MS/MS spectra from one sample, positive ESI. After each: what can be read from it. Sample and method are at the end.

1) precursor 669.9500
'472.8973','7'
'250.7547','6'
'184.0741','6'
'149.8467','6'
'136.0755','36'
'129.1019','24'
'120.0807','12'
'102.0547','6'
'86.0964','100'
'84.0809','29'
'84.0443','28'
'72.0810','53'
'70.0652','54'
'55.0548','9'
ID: Low-mass fragments fit 136.0755 C8H10NO+, 129.1019 C6H13N2O+, 120.0807 C8H10N+, 86.0964 C5H12N+, 84.0809 C5H10N+, 84.0443 C4H6NO+, 72.0810 C4H10N+, 70.0652 C4H8N+. Formula: undetermined. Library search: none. RT = 5.7 min

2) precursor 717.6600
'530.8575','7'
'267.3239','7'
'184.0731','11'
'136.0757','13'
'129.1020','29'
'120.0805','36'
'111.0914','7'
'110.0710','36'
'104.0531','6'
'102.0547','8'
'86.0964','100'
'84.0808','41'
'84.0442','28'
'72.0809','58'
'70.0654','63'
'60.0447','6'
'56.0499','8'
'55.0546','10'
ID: Low-mass fragments fit 129.1020 C6H13N2O+, 120.0805 C8H10N+, 110.0710 C5H8N3+, 86.0964 C5H12N+, 84.0808 C5H10N+, 84.0442 C4H6NO+, 72.0809 C4H10N+, 70.0654 C4H8N+. Formula: undetermined. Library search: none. RT = 5.5 min

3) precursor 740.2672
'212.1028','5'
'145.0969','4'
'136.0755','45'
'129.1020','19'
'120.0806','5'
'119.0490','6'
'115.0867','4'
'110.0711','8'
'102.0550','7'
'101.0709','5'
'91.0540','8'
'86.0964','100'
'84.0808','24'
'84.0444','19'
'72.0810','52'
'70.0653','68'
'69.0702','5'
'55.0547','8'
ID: Low-mass fragments fit 136.0755 C8H10NO+, 129.1020 C6H13N2O+, 86.0964 C5H12N+, 84.0808 C5H10N+, 84.0444 C4H6NO+, 72.0810 C4H10N+, 70.0653 C4H8N+, 55.0547 C4H7+. Formula: undetermined. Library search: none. RT = 4.4 min

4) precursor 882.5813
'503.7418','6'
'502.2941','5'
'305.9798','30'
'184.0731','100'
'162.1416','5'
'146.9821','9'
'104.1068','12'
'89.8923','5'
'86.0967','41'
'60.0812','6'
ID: Low-mass fragments fit 104.1068 C5H14NO+, 86.0967 C5H12N+, 60.0812 C3H10N+. Formula: undetermined. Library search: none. RT = 8.2 min

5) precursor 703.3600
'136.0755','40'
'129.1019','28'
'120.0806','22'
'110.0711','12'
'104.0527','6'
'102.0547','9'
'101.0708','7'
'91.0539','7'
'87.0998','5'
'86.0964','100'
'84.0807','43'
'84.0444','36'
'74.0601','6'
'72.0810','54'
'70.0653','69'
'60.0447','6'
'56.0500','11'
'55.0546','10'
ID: Low-mass fragments fit 136.0755 C8H10NO+, 129.1019 C6H13N2O+, 120.0806 C8H10N+, 86.0964 C5H12N+, 84.0807 C5H10N+, 84.0444 C4H6NO+, 72.0810 C4H10N+, 70.0653 C4H8N+. Formula: undetermined. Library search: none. RT = 4.5 min

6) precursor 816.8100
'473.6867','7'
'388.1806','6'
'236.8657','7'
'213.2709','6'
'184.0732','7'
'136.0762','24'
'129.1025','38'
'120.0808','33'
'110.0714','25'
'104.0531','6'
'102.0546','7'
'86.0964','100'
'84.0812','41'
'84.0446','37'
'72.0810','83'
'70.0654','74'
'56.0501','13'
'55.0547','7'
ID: Low-mass fragments fit 136.0762 C8H10NO+, 129.1025 C6H13N2O+, 120.0808 C8H10N+, 86.0964 C5H12N+, 84.0812 C5H10N+, 84.0446 C4H6NO+, 72.0810 C4H10N+, 70.0654 C4H8N+. Formula: undetermined. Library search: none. RT = 5.7 min

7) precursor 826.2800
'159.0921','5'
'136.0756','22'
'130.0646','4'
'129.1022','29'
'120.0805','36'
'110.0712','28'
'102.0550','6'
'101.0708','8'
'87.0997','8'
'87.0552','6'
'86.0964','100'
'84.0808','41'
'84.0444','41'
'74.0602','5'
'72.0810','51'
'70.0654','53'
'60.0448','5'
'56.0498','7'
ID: Low-mass fragments fit 129.1022 C6H13N2O+, 120.0805 C8H10N+, 110.0712 C5H8N3+, 86.0964 C5H12N+, 84.0808 C5H10N+, 84.0444 C4H6NO+, 72.0810 C4H10N+, 70.0654 C4H8N+. Formula: undetermined. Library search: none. RT = 5.3 min

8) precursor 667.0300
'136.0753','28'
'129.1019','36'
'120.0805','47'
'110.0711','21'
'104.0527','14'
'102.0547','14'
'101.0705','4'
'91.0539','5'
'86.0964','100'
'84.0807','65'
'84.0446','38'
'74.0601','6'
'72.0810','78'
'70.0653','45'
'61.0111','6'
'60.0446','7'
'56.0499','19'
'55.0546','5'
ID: Low-mass fragments fit 129.1019 C6H13N2O+, 120.0805 C8H10N+, 110.0711 C5H8N3+, 86.0964 C5H12N+, 84.0807 C5H10N+, 84.0446 C4H6NO+, 72.0810 C4H10N+, 70.0653 C4H8N+. Formula: undetermined. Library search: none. RT = 5.0 min

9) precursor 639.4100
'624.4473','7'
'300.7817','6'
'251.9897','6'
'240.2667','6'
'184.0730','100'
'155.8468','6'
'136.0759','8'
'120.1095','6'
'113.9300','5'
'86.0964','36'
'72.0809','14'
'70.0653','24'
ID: Low-mass fragments fit 136.0759 C8H10NO+, 86.0964 C5H12N+, 72.0809 C4H10N+, 70.0653 C4H8N+. Formula: undetermined. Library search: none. RT = 6.7 min

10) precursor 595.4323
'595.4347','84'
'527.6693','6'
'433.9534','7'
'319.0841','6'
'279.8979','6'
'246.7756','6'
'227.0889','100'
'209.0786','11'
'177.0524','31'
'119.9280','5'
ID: Fragments: 227.0889 C9H16NaO5+, 209.0786 C9H14NaO4+, 177.0524 C8H10NaO3+. Tentative composition C36H60NaO5+. Likely class: Steroids and steroid derivatives. RT = 10.1 min

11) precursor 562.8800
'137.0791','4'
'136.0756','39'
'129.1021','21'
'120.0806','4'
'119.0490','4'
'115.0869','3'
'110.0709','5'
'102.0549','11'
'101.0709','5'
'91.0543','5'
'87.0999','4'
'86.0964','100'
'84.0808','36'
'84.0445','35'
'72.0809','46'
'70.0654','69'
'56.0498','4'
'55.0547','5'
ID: Low-mass fragments fit 136.0756 C8H10NO+, 129.1021 C6H13N2O+, 102.0549 C4H8NO2+, 86.0964 C5H12N+, 84.0808 C5H10N+, 84.0445 C4H6NO+, 72.0809 C4H10N+, 70.0654 C4H8N+. Formula: undetermined. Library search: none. RT = 4.5 min

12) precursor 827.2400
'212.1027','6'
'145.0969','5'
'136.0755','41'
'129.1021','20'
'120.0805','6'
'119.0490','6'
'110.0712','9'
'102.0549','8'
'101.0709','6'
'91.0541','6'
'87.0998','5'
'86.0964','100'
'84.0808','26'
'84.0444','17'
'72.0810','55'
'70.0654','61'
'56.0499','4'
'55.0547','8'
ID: Low-mass fragments fit 136.0755 C8H10NO+, 129.1021 C6H13N2O+, 110.0712 C5H8N3+, 86.0964 C5H12N+, 84.0808 C5H10N+, 84.0444 C4H6NO+, 72.0810 C4H10N+, 70.0654 C4H8N+. Formula: undetermined. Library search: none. RT = 4.4 min

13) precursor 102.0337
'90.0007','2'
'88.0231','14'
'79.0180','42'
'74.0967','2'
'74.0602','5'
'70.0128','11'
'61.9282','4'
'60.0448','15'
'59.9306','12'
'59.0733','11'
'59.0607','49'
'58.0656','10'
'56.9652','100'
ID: Formula: undetermined. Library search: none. RT = 8.2 min

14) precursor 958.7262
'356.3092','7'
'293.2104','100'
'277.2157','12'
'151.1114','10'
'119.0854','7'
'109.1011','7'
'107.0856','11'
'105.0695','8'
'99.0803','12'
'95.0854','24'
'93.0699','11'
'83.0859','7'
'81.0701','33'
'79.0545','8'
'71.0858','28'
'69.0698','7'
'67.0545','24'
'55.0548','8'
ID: Low-mass fragments fit 151.1114 C10H15O+, 107.0856 C8H11+, 99.0803 C6H11O+, 95.0854 C7H11+, 93.0699 C7H9+, 81.0701 C6H9+, 71.0858 C5H11+, 67.0545 C5H7+. Formula: undetermined. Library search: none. RT = 10.1 min

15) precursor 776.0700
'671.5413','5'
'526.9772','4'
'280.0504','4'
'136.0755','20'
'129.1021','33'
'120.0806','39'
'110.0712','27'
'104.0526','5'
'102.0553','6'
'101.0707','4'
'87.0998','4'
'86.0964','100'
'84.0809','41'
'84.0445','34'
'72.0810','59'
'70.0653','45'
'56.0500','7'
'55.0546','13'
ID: Low-mass fragments fit 129.1021 C6H13N2O+, 120.0806 C8H10N+, 110.0712 C5H8N3+, 86.0964 C5H12N+, 84.0809 C5H10N+, 84.0445 C4H6NO+, 72.0810 C4H10N+, 70.0653 C4H8N+. Formula: undetermined. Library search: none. RT = 5.1 min

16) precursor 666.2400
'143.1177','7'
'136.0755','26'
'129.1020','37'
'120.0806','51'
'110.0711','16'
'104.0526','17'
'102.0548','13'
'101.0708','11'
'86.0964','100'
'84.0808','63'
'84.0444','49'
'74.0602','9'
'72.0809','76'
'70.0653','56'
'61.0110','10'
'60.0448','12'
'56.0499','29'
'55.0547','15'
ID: Low-mass fragments fit 129.1020 C6H13N2O+, 120.0806 C8H10N+, 86.0964 C5H12N+, 84.0808 C5H10N+, 84.0444 C4H6NO+, 72.0809 C4H10N+, 70.0653 C4H8N+, 56.0499 C3H6N+. Tentative formulas, best first: C41H36N3O4S+, score 0.13. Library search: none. RT = 4.6 min

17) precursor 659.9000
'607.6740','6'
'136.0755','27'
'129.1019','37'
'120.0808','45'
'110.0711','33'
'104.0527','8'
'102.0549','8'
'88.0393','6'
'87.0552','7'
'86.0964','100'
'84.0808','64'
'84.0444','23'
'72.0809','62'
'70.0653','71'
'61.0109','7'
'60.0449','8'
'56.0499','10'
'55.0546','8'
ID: Low-mass fragments fit 136.0755 C8H10NO+, 129.1019 C6H13N2O+, 120.0808 C8H10N+, 110.0711 C5H8N3+, 86.0964 C5H12N+, 84.0808 C5H10N+, 72.0809 C4H10N+, 70.0653 C4H8N+. Formula: undetermined. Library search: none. RT = 4.8 min

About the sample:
Source: Mus musculus
MS platform: Q Exactive
Study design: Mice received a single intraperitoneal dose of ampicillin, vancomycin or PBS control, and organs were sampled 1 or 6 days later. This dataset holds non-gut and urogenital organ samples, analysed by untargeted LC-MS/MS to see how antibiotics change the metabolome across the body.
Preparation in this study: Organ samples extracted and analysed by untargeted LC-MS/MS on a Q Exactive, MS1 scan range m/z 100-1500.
Sex: female
Study: ABX 3D Mouse Plates 22-28
